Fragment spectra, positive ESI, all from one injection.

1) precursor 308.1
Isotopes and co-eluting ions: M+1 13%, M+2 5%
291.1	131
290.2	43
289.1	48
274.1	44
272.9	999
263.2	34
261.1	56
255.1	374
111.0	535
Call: Ion formula probably C12H22NO8+. This spectrum alone may not be enough to confirm it. Retention 853 s. Collision energy 35.

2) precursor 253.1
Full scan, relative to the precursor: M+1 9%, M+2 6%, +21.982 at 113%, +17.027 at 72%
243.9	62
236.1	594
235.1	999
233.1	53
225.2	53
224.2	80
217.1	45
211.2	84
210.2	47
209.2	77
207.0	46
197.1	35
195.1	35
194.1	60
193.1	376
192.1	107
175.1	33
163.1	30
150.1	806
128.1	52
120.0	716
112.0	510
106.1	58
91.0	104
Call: Ion formula probably C11H17N4O3+. This spectrum alone may not be enough to confirm it. Retention 853 s. Collision energy 35.

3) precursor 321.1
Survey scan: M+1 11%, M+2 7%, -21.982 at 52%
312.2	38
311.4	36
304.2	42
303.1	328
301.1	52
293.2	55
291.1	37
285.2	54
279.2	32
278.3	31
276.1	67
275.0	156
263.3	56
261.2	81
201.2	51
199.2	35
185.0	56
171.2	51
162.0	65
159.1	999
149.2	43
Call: Ion formula probably C16H21N2O5+. This spectrum alone may not be enough to confirm it. Retention 854 s. Collision energy 35.

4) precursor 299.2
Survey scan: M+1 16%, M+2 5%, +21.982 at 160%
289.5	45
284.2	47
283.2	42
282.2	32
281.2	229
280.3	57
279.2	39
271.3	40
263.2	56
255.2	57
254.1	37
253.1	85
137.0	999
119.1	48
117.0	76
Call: Ion formula probably C12H28O6P+. This spectrum alone may not be enough to confirm it. Retention 855 s. Collision energy 35.

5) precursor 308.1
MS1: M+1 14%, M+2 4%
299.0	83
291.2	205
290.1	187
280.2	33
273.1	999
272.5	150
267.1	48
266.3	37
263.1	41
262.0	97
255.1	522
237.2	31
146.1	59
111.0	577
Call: Ion formula probably C12H22NO8+. This spectrum alone may not be enough to confirm it. Retention 856 s. Collision energy 35.

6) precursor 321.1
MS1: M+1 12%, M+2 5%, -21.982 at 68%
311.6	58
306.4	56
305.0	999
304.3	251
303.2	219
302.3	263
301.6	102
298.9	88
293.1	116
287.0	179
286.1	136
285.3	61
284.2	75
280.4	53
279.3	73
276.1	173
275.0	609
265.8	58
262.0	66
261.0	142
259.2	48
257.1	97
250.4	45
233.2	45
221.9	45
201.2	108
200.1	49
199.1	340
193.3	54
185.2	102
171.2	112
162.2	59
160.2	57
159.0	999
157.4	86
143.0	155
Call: Ion formula probably C16H21N2O5+. This spectrum alone may not be enough to confirm it. Retention 857 s. Collision energy 35.

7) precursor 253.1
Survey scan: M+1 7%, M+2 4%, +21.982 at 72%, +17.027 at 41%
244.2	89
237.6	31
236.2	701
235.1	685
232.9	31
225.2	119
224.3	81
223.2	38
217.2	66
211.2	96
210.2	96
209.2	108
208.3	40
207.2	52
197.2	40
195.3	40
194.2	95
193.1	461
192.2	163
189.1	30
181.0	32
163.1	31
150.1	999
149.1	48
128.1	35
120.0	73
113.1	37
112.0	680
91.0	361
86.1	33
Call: Ion formula probably C10H21O7+. This spectrum alone may not be enough to confirm it. Retention 862 s. Collision energy 35.

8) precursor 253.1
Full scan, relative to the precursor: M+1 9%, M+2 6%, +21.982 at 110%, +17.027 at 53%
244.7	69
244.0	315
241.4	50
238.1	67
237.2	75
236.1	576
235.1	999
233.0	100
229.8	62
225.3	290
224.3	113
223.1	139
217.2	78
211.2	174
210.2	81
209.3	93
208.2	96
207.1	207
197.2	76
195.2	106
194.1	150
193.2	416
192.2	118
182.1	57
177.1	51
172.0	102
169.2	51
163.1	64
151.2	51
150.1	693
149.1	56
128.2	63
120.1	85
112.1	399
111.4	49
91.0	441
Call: Ion formula probably C10H21O7+. This spectrum alone may not be enough to confirm it. Retention 864 s. Collision energy 35.

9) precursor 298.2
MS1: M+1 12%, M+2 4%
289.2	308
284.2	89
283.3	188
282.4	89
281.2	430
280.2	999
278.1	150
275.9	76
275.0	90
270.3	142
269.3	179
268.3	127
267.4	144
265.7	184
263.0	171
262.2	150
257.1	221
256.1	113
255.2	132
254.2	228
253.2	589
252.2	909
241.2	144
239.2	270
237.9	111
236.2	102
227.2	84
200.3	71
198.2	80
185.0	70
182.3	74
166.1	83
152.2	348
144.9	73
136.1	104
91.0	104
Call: Ion formula probably C12H28NO7+. This spectrum alone may not be enough to confirm it. Retention 864 s. Collision energy 35.

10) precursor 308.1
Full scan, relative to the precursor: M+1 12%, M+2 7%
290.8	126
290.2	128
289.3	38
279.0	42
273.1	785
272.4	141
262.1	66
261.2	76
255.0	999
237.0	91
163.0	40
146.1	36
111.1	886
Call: Ion formula probably C12H22NO8+. This spectrum alone may not be enough to confirm it. Retention 867 s. Collision energy 35.

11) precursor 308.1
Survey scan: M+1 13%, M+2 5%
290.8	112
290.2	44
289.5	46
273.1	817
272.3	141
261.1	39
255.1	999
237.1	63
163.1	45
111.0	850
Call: Ion formula probably C12H22NO8+. This spectrum alone may not be enough to confirm it. Retention 869 s. Collision energy 35.

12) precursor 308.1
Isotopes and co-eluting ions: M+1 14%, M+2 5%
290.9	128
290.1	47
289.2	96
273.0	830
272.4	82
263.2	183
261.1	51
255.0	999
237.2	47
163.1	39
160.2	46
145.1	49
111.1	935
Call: Ion formula probably C12H22NO8+. This spectrum alone may not be enough to confirm it. Retention 873 s. Collision energy 35.

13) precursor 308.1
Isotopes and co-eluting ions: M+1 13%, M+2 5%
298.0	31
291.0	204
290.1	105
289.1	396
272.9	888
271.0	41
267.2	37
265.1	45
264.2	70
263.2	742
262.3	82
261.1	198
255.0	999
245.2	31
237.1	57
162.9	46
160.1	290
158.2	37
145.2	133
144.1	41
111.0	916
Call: Ion formula probably C12H22NO8+. This spectrum alone may not be enough to confirm it. Retention 876 s. Collision energy 35.

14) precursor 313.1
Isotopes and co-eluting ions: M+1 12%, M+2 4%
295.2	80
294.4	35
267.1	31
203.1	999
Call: Ion formula probably C12H18NaO8+. This spectrum alone may not be enough to confirm it. (p = 0.76). Retention 876 s. Collision energy 35.
Candidates for C12H18O8 [M+Na]+, with the chance of each: COC(=O)CCC(=O)OCCOC(=O)CCC(=O)OC (11%); 2-(2-acetyloxypropanoyloxy)ethyl 2-acetyloxypropanoate, CC(=O)OC(C)C(=O)OCCOC(=O)C(C)OC(C)=O (3%); none of these (86%)

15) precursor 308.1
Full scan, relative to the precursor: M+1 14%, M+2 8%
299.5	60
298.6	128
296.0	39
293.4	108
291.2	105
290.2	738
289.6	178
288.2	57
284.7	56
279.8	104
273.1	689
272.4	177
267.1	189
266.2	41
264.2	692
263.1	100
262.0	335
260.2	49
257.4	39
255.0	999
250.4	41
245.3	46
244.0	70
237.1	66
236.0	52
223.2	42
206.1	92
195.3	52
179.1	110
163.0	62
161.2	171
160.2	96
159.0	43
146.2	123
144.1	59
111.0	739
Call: Ion formula probably C12H22NO8+. This spectrum alone may not be enough to confirm it. Retention 878 s. Collision energy 35.

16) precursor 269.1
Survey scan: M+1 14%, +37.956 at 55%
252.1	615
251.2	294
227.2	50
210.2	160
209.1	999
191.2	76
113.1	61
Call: Ion formula probably C11H17N4O4+. This spectrum alone may not be enough to confirm it. Retention 879 s. Collision energy 35.

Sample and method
Listed for the study as a whole: Medicago truncatula, blank sample
Mass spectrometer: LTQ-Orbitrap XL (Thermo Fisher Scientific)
Run details: tissue: shoot; organism: Medicago truncatula; cultivar: Jemalong A17
Dataset: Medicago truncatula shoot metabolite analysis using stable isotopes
